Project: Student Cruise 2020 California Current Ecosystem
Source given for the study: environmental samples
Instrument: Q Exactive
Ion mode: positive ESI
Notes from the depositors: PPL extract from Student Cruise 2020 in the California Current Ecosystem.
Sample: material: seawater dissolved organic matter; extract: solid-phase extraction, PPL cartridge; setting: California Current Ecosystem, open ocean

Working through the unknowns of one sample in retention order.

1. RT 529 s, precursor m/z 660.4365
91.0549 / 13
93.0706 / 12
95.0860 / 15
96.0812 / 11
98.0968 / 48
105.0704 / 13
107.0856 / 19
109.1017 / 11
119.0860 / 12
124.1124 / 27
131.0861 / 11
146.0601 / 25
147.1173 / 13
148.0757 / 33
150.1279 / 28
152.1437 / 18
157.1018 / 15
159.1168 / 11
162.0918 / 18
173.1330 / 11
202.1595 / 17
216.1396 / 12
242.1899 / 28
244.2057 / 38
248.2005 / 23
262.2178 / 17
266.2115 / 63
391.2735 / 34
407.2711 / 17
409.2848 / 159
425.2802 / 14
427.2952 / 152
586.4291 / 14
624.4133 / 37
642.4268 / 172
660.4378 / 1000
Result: Tentative composition C40H58N3O5+.
Fragment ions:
91.0549: C7H7+
93.0706: C7H9+
95.0860: C7H11+
96.0812: C6H10N+
98.0968: C6H12N+
105.0704: C8H9+
107.0856: C8H11+
109.1017: C8H13+
119.0860: C9H11+
124.1124: C8H14N+
131.0861: C10H11+
146.0601: C9H8NO+
147.1173: C11H15+
148.0757: C9H10NO+
150.1279: C10H16N+
152.1437: C10H18N+
157.1018: C12H13+
159.1168: C12H15+
162.0918: C10H12NO+
173.1330: C13H17+
202.1595: C14H20N+
216.1396: C14H18NO+
244.2057: C17H26N+
262.2178: C17H28NO+
266.2115: C16H28NO2+
391.2735: C23H37NO4+•
407.2711: C26H35N2O2+
425.2802: C26H37N2O3+
642.4268: C40H56N3O4+ (H2O lost)
660.4378: C40H58N3O5+ (precursor)

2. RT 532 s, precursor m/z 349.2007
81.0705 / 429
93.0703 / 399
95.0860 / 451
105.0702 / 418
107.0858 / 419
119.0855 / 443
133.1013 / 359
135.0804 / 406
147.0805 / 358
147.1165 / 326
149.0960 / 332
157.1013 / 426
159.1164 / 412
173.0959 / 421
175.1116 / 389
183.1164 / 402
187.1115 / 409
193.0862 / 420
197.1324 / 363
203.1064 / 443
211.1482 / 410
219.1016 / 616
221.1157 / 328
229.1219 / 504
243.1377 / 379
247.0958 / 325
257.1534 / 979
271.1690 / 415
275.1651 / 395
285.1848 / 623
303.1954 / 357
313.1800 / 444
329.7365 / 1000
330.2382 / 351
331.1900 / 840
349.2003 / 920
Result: Ion C20H29O5+, likely [M+H]+ of C20H28O5; structure open.
Fragment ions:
81.0705: C6H9+
93.0703: C7H9+
95.0860: C7H11+
105.0702: C8H9+
107.0858: C8H11+
119.0855: C9H11+
133.1013: C10H13+
135.0804: C9H11O+
147.0805: C10H11O+
147.1165: C11H15+
149.0960: C10H13O+
157.1013: C12H13+
159.1164: C12H15+
173.0959: C12H13O+
175.1116: C12H15O+
183.1164: C14H15+
187.1115: C13H15O+
193.0862: C11H13O3+
197.1324: C15H17+
203.1064: C13H15O2+
211.1482: C16H19+
219.1016: C13H15O3+
243.1377: C16H19O2+
257.1534: C17H21O2+ (C3H8O3 lost)
271.1690: C18H23O2+ (C2H6O3 lost)
275.1651: C17H23O3+ (C3H6O2 lost)
285.1848: C19H25O2+ (CH2O2 + H2O lost)
303.1954: C19H27O3+ (CH2O2 lost)
313.1800: C20H25O3+ (2 H2O lost)
349.2003: C20H29O5+ (precursor)

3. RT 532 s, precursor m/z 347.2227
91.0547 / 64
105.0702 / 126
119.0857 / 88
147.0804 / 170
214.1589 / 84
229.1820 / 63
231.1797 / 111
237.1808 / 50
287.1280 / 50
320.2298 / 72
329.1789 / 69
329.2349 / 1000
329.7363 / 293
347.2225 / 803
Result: Tentative composition C21H31O4+. Some main peaks are unassigned, so the spectrum may be mixed.

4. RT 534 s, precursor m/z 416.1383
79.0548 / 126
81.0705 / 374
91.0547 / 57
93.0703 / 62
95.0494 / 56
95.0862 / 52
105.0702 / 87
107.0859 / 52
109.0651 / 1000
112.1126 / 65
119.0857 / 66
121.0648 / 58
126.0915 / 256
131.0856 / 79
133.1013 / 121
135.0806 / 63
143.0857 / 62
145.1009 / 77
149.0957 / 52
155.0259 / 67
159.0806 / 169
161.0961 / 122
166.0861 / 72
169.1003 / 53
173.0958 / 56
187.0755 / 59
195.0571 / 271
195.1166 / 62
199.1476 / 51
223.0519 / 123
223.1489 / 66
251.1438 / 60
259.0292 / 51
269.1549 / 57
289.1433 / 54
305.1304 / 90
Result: Tentative composition C20H28Cl2NO4+.
Fragment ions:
79.0548: C6H7+
81.0705: C6H9+
91.0547: C7H7+
93.0703: C7H9+
95.0494: C6H7O+
95.0862: C7H11+
105.0702: C8H9+
107.0859: C8H11+
109.0651: C7H9O+
112.1126: C7H14N+
119.0857: C9H11+
121.0648: C8H9O+
126.0915: C7H12NO+
131.0856: C10H11+
133.1013: C10H13+
135.0806: C9H11O+
143.0857: C11H11+
145.1009: C11H13+
149.0957: C10H13O+
155.0259: C8H8ClO+
159.0806: C11H11O+
161.0961: C11H13O+
166.0861: C9H12NO2+
173.0958: C12H13O+
187.0755: C12H11O2+
195.0571: C11H12ClO+
195.1166: C15H15+
223.0519: C12H12ClO2+
223.1489: C17H19+
251.1438: C18H19O+
259.0292: C12H13Cl2O2+
269.1549: C18H21O2+
289.1433: C17H21O4+
305.1304: C18H22ClO2+

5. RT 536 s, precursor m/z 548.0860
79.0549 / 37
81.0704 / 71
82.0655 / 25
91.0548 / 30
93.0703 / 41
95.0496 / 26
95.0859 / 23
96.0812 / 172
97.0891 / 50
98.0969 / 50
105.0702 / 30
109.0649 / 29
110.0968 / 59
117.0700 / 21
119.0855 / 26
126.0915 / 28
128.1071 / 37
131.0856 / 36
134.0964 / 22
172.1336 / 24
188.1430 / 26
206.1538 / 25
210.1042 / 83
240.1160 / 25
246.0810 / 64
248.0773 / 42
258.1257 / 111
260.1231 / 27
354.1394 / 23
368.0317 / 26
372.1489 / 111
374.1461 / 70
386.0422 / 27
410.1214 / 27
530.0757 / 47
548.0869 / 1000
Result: By mass alone: 172.1336 C9H18NO2+, 134.0964 C9H12N+, 131.0856 C10H11+, 128.1071 C7H14NO+, 126.0915 C7H12NO+, 119.0855 C9H11+, 117.0700 C9H9+, 110.0968 C7H12N+, 109.0649 C7H9O+, 105.0702 C8H9+, 98.0969 C6H12N+, 96.0812 C6H10N+, 95.0859 C7H11+, 95.0496 C6H7O+, 93.0703 C7H9+, 91.0548 C7H7+, 82.0655 C5H8N+, 81.0704 C6H9+. Often a marker: 91.0548 (benzyl or tropylium); isomers are possible. Formula: undetermined. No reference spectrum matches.

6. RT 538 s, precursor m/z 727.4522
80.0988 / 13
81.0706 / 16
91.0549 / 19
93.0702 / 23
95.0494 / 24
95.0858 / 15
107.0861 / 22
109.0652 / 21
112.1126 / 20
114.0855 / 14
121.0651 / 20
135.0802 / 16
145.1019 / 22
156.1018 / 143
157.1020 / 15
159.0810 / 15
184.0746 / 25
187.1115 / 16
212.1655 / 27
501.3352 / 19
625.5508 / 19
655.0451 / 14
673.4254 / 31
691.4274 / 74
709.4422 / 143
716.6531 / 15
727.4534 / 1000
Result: Tentative composition C41H63N2O9+.
Fragment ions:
81.0706: C6H9+
91.0549: C7H7+
93.0702: C7H9+
95.0494: C6H7O+
95.0858: C7H11+
107.0861: C8H11+
109.0652: C7H9O+
112.1126: C7H14N+
121.0651: C8H9O+
135.0802: C9H11O+
145.1019: C11H13+
156.1018: C8H14NO2+
157.1020: C12H13+
159.0810: C11H11O+
187.1115: C13H15O+
212.1655: C12H22NO2+
501.3352: C29H45N2O5+
709.4422: C41H61N2O8+ (H2O lost)
727.4534: C41H63N2O9+ (precursor)

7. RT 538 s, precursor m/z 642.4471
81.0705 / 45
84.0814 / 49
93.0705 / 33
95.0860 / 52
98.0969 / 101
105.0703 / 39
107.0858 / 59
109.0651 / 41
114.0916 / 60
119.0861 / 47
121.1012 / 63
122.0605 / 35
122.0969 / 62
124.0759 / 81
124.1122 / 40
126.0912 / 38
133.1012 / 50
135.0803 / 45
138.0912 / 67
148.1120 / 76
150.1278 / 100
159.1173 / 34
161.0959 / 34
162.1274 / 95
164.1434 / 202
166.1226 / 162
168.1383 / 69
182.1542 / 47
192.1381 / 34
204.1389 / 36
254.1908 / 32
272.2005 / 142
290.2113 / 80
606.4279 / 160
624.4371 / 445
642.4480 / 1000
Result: Tentative composition C37H60N3O6+.
Fragment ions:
81.0705: C6H9+
84.0814: C5H10N+
93.0705: C7H9+
95.0860: C7H11+
98.0969: C6H12N+
105.0703: C8H9+
107.0858: C8H11+
109.0651: C7H9O+
114.0916: C6H12NO+
119.0861: C9H11+
121.1012: C9H13+
122.0605: C7H8NO+
122.0969: C8H12N+
124.0759: C7H10NO+
124.1122: C8H14N+
126.0912: C7H12NO+
133.1012: C10H13+
135.0803: C9H11O+
138.0912: C8H12NO+
148.1120: C10H14N+
150.1278: C10H16N+
159.1173: C12H15+
161.0959: C11H13O+
162.1274: C11H16N+
164.1434: C11H18N+
166.1226: C10H16NO+
168.1383: C10H18NO+
182.1542: C11H20NO+
192.1381: C12H18NO+
204.1389: C13H18NO+
254.1908: C18H24N+
606.4279: C37H56N3O4+ (2 H2O lost)
624.4371: C37H58N3O5+ (H2O lost)
642.4480: C37H60N3O6+ (precursor)

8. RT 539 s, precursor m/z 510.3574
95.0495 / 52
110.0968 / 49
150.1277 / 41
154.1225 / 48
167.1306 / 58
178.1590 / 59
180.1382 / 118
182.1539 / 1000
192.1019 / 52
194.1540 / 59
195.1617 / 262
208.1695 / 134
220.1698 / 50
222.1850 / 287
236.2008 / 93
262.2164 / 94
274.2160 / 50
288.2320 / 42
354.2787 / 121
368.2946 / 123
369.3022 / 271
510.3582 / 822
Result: Tentative composition C32H48NO4+.
Fragment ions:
95.0495: C6H7O+
110.0968: C7H12N+
150.1277: C10H16N+
154.1225: C9H16NO+
178.1590: C12H20N+
180.1382: C11H18NO+
182.1539: C11H20NO+
192.1019: C11H14NO2+
194.1540: C12H20NO+
208.1695: C13H22NO+
220.1698: C14H22NO+
222.1850: C14H24NO+
236.2008: C15H26NO+
262.2164: C17H28NO+
510.3582: C32H48NO4+ (precursor)

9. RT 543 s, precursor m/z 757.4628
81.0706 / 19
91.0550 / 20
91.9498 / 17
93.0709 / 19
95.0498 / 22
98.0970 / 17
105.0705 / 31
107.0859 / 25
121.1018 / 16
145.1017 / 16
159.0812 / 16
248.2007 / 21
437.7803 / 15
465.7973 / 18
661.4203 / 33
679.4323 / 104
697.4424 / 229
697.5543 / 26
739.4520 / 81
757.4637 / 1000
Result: Ion C42H65N2O10+, likely [M+H]+ of C42H64N2O10; structure open.
Fragment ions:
81.0706: C6H9+
91.0550: C7H7+
93.0709: C7H9+
95.0498: C6H7O+
98.0970: C6H12N+
105.0705: C8H9+
107.0859: C8H11+
121.1018: C9H13+
145.1017: C11H13+
159.0812: C11H11O+
248.2007: C16H26NO+
661.4203: C37H59NO9+•
679.4323: C40H59N2O7+ (C2H6O3 lost)
697.4424: C40H61N2O8+ (C2H4O2 lost)
757.4637: C42H65N2O10+ (precursor)
Possible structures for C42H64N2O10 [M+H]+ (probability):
CNCCNCC1(O)C2OC(=O)C=C2C2C(CC3(O)C2(C)CCC2C3(O)CC3CC(C(C)C4CCCC4)CCC4C(O)CCC2(C=O)C34OC(C)=O)C1O (in silico) (0.05)
CNCCNCC1(O)C2OC(=O)C=C2C2C(CC3(OC(C)=O)C2(C)CCC2C3(O)CC3CC(C(C)C4CCCC4)CCC4C(O)CCC2(C=O)C34O)C1O (in silico) (0.03)
CNCCNCC1(O)C2OC(=O)C=C2C2C(CC3(O)C2(C)CCC2C3(O)CC3CC(C(C)C4CCCC4)CCC4C(OC(C)=O)CCC2(C=O)C34O)C1O (in silico) (0.03)
not listed (0.89)

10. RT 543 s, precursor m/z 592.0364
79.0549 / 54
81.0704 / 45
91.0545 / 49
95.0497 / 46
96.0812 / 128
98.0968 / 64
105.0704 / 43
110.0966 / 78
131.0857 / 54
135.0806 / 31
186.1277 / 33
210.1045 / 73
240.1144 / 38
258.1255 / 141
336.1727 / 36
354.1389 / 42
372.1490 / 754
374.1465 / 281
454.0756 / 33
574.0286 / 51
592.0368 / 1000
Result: By mass alone: 131.0857 C10H11+, 110.0966 C7H12N+, 105.0704 C8H9+, 98.0968 C6H12N+, 96.0812 C6H10N+, 95.0497 C6H7O+, 91.0545 C7H7+, 81.0704 C6H9+, 79.0549 C6H7+. Formula: undetermined. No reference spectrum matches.

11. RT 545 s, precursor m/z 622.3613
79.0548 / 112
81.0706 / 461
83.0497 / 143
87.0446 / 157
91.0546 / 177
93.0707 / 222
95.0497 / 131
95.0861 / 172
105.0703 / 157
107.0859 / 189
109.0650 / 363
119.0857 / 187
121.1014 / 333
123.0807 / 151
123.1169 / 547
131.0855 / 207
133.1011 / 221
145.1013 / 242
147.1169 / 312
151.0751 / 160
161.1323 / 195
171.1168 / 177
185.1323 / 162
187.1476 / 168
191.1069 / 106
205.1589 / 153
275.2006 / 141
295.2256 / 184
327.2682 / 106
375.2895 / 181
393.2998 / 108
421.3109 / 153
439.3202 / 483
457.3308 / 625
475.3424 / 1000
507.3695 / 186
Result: Ion C30H56NO10S+, likely [M+NH4]+ of C30H52O10S; structure open.
Fragment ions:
79.0548: C6H7+
81.0706: C6H9+
83.0497: C5H7O+
87.0446: C4H7O2+
91.0546: C7H7+
93.0707: C7H9+
95.0497: C6H7O+
95.0861: C7H11+
105.0703: C8H9+
107.0859: C8H11+
109.0650: C7H9O+
119.0857: C9H11+
121.1014: C9H13+
123.0807: C8H11O+
123.1169: C9H15+
131.0855: C10H11+
133.1011: C10H13+
145.1013: C11H13+
147.1169: C11H15+
151.0751: C9H11O2+
161.1323: C12H17+
171.1168: C13H15+
185.1323: C14H17+
191.1069: C12H15O2+
205.1589: C14H21O+
275.2006: C18H27O2+
327.2682: C23H35O+
375.2895: C24H39O3+
421.3109: C29H41O2+
475.3424: C29H47O5+

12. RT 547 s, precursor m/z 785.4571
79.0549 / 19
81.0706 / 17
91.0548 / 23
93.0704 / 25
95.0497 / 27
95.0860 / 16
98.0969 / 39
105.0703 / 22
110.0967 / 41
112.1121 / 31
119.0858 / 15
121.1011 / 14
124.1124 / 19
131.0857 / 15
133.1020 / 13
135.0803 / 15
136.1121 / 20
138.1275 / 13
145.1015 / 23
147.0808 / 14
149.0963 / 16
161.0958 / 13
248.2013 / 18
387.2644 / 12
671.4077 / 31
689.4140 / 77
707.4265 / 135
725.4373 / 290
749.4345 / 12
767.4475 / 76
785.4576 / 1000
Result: Precursor loses H2O to 767.4475, C2H4O2 to 725.4373. By mass alone: 149.0963 C10H13O+, 145.1015 C11H13+, 136.1121 C9H14N+, 131.0857 C10H11+, 124.1124 C8H14N+, 119.0858 C9H11+, 112.1121 C7H14N+, 110.0967 C7H12N+, 105.0703 C8H9+, 98.0969 C6H12N+, 95.0860 C7H11+, 95.0497 C6H7O+, 93.0704 C7H9+, 91.0548 C7H7+, 81.0706 C6H9+, 79.0549 C6H7+. Formula: undetermined. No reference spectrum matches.

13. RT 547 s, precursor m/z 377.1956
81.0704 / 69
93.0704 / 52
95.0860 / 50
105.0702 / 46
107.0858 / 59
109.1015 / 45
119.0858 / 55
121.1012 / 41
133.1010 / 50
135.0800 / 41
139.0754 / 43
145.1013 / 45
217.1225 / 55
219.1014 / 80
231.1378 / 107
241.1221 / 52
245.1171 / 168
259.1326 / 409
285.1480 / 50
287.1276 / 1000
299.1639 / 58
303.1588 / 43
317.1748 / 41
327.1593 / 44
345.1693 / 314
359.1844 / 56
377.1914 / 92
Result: Composition C21H29O6+; not identified further.

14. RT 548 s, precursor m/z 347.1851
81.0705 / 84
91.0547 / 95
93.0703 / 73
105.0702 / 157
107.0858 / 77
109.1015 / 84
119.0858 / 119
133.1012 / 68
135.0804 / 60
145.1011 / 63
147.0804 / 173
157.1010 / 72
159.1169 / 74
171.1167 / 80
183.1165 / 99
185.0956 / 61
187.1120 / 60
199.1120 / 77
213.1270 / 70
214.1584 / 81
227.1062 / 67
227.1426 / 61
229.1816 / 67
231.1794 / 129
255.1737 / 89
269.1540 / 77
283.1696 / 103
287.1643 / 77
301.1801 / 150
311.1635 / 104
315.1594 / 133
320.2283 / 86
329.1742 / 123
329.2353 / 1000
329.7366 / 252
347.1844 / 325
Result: Composition C20H27O5+; not identified further.

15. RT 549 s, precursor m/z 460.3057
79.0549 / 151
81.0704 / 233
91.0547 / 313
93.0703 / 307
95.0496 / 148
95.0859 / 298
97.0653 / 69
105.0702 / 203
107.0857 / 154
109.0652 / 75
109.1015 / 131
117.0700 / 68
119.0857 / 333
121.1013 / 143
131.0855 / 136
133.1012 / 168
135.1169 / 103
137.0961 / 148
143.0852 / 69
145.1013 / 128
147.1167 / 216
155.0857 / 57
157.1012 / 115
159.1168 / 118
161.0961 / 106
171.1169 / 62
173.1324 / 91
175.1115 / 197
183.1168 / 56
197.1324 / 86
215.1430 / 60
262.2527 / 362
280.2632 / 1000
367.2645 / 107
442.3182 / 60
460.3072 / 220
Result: Composition C27H42NO5+; not identified further.
Fragment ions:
79.0549: C6H7+
81.0704: C6H9+
91.0547: C7H7+
93.0703: C7H9+
95.0496: C6H7O+
95.0859: C7H11+
97.0653: C6H9O+
105.0702: C8H9+
107.0857: C8H11+
109.0652: C7H9O+
109.1015: C8H13+
117.0700: C9H9+
119.0857: C9H11+
121.1013: C9H13+
131.0855: C10H11+
133.1012: C10H13+
135.1169: C10H15+
137.0961: C9H13O+
143.0852: C11H11+
145.1013: C11H13+
147.1167: C11H15+
155.0857: C12H11+
157.1012: C12H13+
159.1168: C12H15+
161.0961: C11H13O+
171.1169: C13H15+
173.1324: C13H17+
175.1115: C12H15O+
183.1168: C14H15+
197.1324: C15H17+
215.1430: C15H19O+
262.2527: C18H32N+
367.2645: C25H35O2+ (C2H7NO3 lost)
460.3072: C27H42NO5+ (precursor)

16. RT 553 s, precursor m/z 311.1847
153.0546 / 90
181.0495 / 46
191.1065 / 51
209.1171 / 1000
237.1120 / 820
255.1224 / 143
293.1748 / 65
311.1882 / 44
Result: Ion C17H27O5+, likely [M+H]+ of C17H26O5; structure open.
Fragment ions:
153.0546: C8H9O3+
181.0495: C9H9O4+
191.1065: C12H15O2+
209.1171: C12H17O3+
237.1120: C13H17O4+ (C4H10O lost)
293.1748: C17H25O4+ (H2O lost)
311.1882: C17H27O5+ (precursor)
